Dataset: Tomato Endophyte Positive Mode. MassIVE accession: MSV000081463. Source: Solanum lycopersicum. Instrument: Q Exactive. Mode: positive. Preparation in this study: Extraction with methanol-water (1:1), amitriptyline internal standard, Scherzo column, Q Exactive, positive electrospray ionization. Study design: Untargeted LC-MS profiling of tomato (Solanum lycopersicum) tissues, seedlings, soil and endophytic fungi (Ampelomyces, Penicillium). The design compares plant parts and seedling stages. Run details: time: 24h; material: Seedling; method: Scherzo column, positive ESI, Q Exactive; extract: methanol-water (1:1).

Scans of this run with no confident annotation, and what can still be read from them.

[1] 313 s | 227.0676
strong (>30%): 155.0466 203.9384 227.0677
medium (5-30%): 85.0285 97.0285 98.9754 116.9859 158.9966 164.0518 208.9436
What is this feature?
Low-mass fragments fit 97.0285 C5H5O2+, 85.0285 C4H5O2+.

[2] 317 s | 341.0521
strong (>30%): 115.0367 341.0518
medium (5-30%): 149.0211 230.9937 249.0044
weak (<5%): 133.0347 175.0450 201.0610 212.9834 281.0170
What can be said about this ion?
[M+Na]+ of C9H18O10S; probably O=S(=O)(O)CC1OC(OCC(O)CO)C(O)C(O)C1O or a near isomer. Class: Glycerolipids. Confidence 0.71.
Chance of each structure for C9H18O10S [M+Na]+: 0.71 O=S(=O)(O)CC1OC(OCC(O)CO)C(O)C(O)C1O | 0.13 O=S(=O)(O)CC1OC(OC(CO)CO)C(O)C(O)C1O | 0.16 other
Peak assignments: 115.0367: C3H8NaO3+ | 249.0044: C6H10NaO7S+ (C3H8O3 lost) | 341.0518: precursor

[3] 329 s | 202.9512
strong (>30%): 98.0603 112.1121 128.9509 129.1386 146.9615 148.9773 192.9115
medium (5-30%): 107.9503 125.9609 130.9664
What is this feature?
Reads as iron adduct ion (FeC4H5NO5+). Confidence 0.90.

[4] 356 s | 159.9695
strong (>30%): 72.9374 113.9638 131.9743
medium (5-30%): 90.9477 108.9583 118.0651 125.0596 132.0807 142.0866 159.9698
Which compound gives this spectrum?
Reads as inorganic or metal-containing ion. Confidence 0.80.

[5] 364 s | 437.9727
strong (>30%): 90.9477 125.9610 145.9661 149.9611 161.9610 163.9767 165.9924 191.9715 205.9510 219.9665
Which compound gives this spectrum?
Reads as inorganic or metal-containing ion. Confidence 0.80.

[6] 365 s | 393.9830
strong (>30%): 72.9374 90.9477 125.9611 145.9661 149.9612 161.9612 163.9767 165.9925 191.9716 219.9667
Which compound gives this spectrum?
Reads as inorganic or metal-containing ion. Confidence 0.80.

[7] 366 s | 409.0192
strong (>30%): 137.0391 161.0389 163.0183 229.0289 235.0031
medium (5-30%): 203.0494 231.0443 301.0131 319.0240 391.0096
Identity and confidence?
Reads as metal adduct ion. Confidence 0.76.

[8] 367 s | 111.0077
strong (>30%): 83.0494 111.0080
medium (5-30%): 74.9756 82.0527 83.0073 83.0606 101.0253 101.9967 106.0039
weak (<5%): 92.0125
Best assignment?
Composition C5H3O3+; not identified further. May be an in-source fragment.

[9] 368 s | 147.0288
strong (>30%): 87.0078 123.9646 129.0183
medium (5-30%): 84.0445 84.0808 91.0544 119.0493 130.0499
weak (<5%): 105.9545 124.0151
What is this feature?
Precursor loses H2O to 129.0183, C2H4O2 to 87.0078. Low-mass fragments fit 87.0078 C3H3O3+, 84.0445 C4H6NO+.

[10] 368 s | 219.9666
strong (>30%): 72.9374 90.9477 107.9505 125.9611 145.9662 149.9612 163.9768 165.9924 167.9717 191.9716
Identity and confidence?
Reads as inorganic or metal-containing ion. Confidence 0.80.

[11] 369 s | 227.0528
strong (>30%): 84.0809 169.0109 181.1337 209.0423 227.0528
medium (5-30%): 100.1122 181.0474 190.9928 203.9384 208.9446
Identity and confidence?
Formula candidates: C6H15N2O3S2+ (score 0.25, explains 53%). Precursor loses H2O to 209.0423.

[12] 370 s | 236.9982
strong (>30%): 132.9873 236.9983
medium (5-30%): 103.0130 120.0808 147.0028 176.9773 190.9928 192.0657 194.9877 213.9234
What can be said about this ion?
Formula candidates: C8H10ClO4S+ (score 0.12, explains 52%). Precursor loses C2H2O to 194.9877, CH2O2 to 190.9928, C2H4O2 to 176.9773.

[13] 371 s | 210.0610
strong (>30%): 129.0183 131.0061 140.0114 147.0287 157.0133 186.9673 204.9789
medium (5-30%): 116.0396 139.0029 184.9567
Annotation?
Tentatively Citric acid, O=C(O)CC(O)(CC(=O)O)C(=O)O (C6H8O7, [M+NH4]+). Confidence 0.56.
Chance of each structure for C6H8O7 [M+NH4]+: 0.56 Citric acid, O=C(O)CC(O)(CC(=O)O)C(=O)O | 0.44 other
Peak assignments: 129.0183: C5H5O4+ (CH7NO3 lost) | 140.0114: C6H4O4+• | 147.0287: C5H7O5+ (CH5NO2 lost) | 157.0133: C6H5O5+ (2 H2O + NH3 lost)

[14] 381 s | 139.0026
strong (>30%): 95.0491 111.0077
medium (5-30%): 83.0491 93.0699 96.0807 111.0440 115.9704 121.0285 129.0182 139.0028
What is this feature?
Composition C6H3O4+; not identified further.

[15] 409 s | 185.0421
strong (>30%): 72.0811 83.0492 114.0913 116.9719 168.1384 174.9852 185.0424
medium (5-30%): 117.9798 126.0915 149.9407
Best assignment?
Low-mass fragments fit 83.0492 C5H7O+.
